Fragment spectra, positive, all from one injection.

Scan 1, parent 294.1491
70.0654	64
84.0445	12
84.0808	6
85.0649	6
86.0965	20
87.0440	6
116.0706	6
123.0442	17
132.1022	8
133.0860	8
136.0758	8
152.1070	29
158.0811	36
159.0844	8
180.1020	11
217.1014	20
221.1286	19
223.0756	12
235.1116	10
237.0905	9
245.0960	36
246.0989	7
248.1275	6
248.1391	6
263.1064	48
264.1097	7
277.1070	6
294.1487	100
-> Mass differences fit CH5N to 263.1064. Low-mass fragments fit 158.0811 C7H12NO3+, 136.0758 C8H10NO+, 133.0860 C6H13O3+, 132.1022 C6H14NO2+, 123.0442 C7H7O2+, 116.0706 C5H10NO2+, 87.0440 C4H7O2+, 86.0965 C5H12N+, 85.0649 C5H9O+, 84.0808 C5H10N+, 84.0445 C4H6NO+, 70.0654 C4H8N+. Often a marker: 86.0965 (leucine or isoleucine immonium), 84.0445 (glutamate or glutamine fragment), 70.0654 (proline immonium); isomers are possible. RT 3.0 min.

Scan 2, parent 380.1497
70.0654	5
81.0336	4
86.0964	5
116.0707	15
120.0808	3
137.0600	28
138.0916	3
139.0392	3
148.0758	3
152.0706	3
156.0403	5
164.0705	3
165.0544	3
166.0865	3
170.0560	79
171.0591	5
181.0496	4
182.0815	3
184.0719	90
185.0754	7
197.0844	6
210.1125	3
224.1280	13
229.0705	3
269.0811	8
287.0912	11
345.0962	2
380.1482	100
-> Low-mass fragments fit 170.0560 C6H8N3O3+, 137.0600 C8H9O2+, 116.0707 C5H10NO2+, 86.0964 C5H12N+, 70.0654 C4H8N+. RT 3.0 min.

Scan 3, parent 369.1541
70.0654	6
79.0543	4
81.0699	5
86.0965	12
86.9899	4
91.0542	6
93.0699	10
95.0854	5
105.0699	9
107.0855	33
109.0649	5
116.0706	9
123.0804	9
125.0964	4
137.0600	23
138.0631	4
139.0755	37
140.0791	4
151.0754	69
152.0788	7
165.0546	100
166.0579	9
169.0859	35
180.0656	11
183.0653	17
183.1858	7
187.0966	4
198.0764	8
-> Low-mass fragments fit 137.0600 C8H9O2+, 123.0804 C8H11O+, 116.0706 C5H10NO2+, 109.0649 C7H9O+, 107.0855 C8H11+, 105.0699 C8H9+, 95.0854 C7H11+, 93.0699 C7H9+, 91.0542 C7H7+, 86.0965 C5H12N+, 70.0654 C4H8N+. RT 3.0 min.

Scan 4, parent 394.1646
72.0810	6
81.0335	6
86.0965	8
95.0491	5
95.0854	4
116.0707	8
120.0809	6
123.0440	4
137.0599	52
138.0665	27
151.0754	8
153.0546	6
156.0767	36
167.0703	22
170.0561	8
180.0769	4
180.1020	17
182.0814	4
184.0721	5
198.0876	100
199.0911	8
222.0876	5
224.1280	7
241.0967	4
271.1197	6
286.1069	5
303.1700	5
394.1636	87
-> Low-mass fragments fit 170.0561 C6H8N3O3+, 156.0767 C6H10N3O2+, 153.0546 C8H9O3+, 138.0665 C6H8N3O+, 120.0809 C8H10N+, 116.0707 C5H10NO2+, 86.0965 C5H12N+, 81.0335 C5H5O+, 72.0810 C4H10N+. RT 3.0 min.

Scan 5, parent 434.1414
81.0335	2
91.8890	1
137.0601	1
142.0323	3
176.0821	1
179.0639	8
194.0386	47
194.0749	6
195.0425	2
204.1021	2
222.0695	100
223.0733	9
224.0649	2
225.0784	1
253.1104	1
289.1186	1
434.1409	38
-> Candidate ion formulas, none certain: C17H28N3O6S2+ (97% of fragment height). RT 3.0 min.

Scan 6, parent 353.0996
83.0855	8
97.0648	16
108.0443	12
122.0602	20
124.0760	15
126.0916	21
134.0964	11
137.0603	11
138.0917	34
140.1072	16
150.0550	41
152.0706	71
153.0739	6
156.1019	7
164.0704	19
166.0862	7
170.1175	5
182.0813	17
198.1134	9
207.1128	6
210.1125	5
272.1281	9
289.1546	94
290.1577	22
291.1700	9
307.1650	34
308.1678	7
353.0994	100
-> Ion formula probably C18H18NaO6+. This ion alone may not settle the call. Some main peaks are unassigned, so the spectrum may be mixed. RT 3.0 min.

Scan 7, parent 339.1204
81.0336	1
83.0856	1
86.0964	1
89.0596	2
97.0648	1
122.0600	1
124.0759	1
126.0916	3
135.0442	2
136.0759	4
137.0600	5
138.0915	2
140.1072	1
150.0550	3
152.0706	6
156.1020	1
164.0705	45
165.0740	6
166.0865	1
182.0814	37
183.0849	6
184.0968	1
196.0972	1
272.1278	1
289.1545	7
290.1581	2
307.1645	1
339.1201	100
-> Composition C18H20NaO5+; not identified further. This ion alone may not settle the call. RT 3.1 min.

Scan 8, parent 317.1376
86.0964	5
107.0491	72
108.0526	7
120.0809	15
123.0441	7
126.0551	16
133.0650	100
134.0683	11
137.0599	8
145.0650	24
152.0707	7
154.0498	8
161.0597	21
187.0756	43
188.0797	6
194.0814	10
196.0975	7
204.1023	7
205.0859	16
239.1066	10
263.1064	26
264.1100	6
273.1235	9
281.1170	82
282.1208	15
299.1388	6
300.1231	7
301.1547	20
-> Mass differences fit 2 H2O to 281.1170, 3 H2O to 263.1064. Low-mass fragments fit 154.0498 C7H8NO3+, 152.0707 C8H10NO2+, 126.0551 C6H8NO2+, 123.0441 C7H7O2+, 120.0809 C8H10N+, 107.0491 C7H7O+, 86.0964 C5H12N+. Often a marker: 120.0809 (phenylalanine immonium); isomers are possible. RT 3.1 min.

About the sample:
Source: Homo sapiens
Mass spectrometer: Q Exactive
Clinical group: schizophrenia
Material: stool
Method: positive mode, Q Exactive
Title: Schizophrenia and aging study
